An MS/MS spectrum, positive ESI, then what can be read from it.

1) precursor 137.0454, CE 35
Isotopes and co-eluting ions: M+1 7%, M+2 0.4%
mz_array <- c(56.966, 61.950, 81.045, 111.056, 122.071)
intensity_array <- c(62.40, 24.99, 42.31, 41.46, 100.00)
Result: Ion formula probably C5H5N4O+. A better scan would help confirm this. Some main peaks are unassigned, so the spectrum may be mixed. tR 4.2 min.

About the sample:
Species: Mus musculus
Instrument: Thermo Q Exactive Orbitrap
Genotype: wild type dam
Health: normal pregnancy (euglycemic)
Time: embryonic day 15
Treatment: 13C-glucose infusion of dam for 3 hours
Material: fetal brain
Sample: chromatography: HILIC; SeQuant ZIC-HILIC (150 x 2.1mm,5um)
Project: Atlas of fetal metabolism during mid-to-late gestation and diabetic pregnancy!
